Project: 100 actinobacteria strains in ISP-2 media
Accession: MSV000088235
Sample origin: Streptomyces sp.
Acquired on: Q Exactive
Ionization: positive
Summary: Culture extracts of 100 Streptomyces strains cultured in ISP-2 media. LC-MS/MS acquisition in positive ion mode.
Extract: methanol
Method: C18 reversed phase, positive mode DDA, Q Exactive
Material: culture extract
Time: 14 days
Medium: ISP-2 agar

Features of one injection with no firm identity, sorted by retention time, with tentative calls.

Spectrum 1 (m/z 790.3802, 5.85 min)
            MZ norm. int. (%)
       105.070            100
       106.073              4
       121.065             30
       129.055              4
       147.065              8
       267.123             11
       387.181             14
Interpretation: Likely formula C22H26O6 ([2M+NH4]+, ion C44H56NO12+). This ion alone may not settle the call.
Peaks:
- 105.070 C8H9+
- 121.065 C8H9O+
- 147.065 C6H11O4+
- 267.123 C14H19O5+
- 387.181 C22H27O6+

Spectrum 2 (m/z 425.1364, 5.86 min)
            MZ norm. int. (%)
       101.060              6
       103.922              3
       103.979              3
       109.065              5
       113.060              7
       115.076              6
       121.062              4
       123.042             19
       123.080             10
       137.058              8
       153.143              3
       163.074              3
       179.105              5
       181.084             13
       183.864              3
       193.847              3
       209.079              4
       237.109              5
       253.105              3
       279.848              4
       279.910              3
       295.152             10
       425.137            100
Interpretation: Best ion formula, uncertain: C22H26KO6+. This ion alone may not settle the call.

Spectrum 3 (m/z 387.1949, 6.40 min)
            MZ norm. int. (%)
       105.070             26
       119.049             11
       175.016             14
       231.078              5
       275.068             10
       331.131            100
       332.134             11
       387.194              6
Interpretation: Losses from the precursor: C4H8 to 331.131. Low-mass fragments fit 105.070 C8H9+.

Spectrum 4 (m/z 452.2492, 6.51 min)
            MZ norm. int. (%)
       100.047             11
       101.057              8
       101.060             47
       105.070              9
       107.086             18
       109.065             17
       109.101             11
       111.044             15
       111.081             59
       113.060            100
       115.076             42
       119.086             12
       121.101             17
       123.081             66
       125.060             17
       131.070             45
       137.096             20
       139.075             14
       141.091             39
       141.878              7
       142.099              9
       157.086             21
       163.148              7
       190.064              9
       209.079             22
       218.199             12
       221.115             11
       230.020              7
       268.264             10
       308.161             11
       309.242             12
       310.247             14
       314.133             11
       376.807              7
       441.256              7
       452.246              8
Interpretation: Best ion formula, uncertain: C20H38NO10+.
Peaks:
- 101.060 C5H9O2+
- 105.070 C8H9+
- 107.086 C8H11+
- 109.065 C7H9O+
- 109.101 C8H13+
- 111.044 C6H7O2+
- 111.081 C7H11O+
- 113.060 C6H9O2+
- 115.076 C6H11O2+
- 119.086 C9H11+
- 121.101 C9H13+
- 123.081 C8H11O+
- 125.060 C7H9O2+
- 131.070 C6H11O3+
- 137.096 C9H13O+
- 139.075 C8H11O2+
- 141.091 C8H13O2+
- 157.086 C8H13O3+
- 163.148 C12H19+
- 268.264 C17H34NO+ loss of C3H4O9
- 308.161 C17H24O5+•
- 309.242 C19H33O3+ loss of CH5NO7
- 452.246 C20H38NO10+ precursor

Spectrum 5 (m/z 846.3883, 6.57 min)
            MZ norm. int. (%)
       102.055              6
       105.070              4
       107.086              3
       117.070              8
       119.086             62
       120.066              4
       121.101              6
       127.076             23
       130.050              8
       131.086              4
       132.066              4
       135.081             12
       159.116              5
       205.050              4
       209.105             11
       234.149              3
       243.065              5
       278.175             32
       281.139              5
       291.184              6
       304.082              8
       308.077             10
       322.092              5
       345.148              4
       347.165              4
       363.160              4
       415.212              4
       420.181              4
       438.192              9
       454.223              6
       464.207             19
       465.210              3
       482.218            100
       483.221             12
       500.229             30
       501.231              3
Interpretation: Low-mass fragments fit 135.081 C9H11O+, 130.050 C5H8NO3+, 127.076 C7H11O2+, 121.101 C9H13+, 119.086 C9H11+, 117.070 C9H9+, 102.055 C4H8NO2+.

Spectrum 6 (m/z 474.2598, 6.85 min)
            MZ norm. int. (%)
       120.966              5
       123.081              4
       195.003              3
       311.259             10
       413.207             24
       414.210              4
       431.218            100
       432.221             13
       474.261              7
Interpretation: Tentatively the lipid LPE 16:1 (C21H42NO7P, [M+Na]+).
Peaks:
- 311.259 C19H35O3+ loss of C2H7NNaO4P
- 413.207 C19H35NaO6P+ loss of C2H7NO
- 431.218 C19H37NaO7P+ loss of C2H5N
- 474.261 C21H42NNaO7P+ precursor

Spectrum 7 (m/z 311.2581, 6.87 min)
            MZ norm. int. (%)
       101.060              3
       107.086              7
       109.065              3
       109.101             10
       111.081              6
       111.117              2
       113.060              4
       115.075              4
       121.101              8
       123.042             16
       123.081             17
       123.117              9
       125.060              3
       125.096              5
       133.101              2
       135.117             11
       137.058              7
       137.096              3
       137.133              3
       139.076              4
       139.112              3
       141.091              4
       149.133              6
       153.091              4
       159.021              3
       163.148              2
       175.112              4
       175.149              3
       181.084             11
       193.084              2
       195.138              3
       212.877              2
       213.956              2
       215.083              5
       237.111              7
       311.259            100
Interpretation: Tentatively the lipid MG 16:1 (C19H36O4, [M+H-H2O]+).
Peaks:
- 101.060 C5H9O2+
- 107.086 C8H11+
- 109.065 C7H9O+
- 109.101 C8H13+
- 111.081 C7H11O+
- 111.117 C8H15+
- 113.060 C6H9O2+ loss of C13H26O
- 115.075 C6H11O2+ loss of C13H24O
- 121.101 C9H13+ loss of C10H22O3
- 123.081 C8H11O+ loss of C11H24O2
- 123.117 C9H15+ loss of C10H20O3
- 125.060 C7H9O2+ loss of C12H26O
- 125.096 C8H13O+ loss of C11H22O2
- 133.101 C10H13+ loss of C9H22O3
- 135.117 C10H15+ loss of C9H20O3
- 137.096 C9H13O+ loss of C10H22O2
- 137.133 C10H17+ loss of C9H18O3
- 139.076 C8H11O2+ loss of C11H24O
- 139.112 C9H15O+ loss of C10H20O2
- 141.091 C8H13O2+ loss of C11H22O
- 149.133 C11H17+ loss of C8H18O3
- 153.091 C9H13O2+ loss of C10H22O
- 163.148 C12H19+ loss of C7H16O3
- 195.138 C12H19O2+ loss of C7H16O
- 311.259 C19H35O3+ precursor

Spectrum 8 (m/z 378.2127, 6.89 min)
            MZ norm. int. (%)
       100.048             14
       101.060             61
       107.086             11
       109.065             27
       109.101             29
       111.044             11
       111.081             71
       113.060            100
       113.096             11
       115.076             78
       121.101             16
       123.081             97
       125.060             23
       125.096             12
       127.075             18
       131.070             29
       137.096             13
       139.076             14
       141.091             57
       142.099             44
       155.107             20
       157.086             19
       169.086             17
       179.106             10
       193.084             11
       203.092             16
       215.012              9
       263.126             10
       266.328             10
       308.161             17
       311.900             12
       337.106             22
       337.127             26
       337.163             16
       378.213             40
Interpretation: Best ion formula, uncertain: C17H32NO8+.
Peaks:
- 101.060 C5H9O2+
- 107.086 C8H11+
- 109.065 C7H9O+
- 109.101 C8H13+
- 111.044 C6H7O2+
- 111.081 C7H11O+
- 113.060 C6H9O2+
- 113.096 C7H13O+
- 115.076 C6H11O2+
- 121.101 C9H13+
- 123.081 C8H11O+
- 125.060 C7H9O2+
- 125.096 C8H13O+
- 127.075 C7H11O2+
- 131.070 C6H11O3+
- 137.096 C9H13O+
- 139.076 C8H11O2+
- 141.091 C8H13O2+
- 155.107 C9H15O2+
- 157.086 C8H13O3+
- 169.086 C9H13O3+
- 179.106 C11H15O2+ loss of C6H17NO6
- 203.092 C9H15O5+ loss of C8H17NO3
- 308.161 C17H24O5+•
- 378.213 C17H32NO8+ precursor
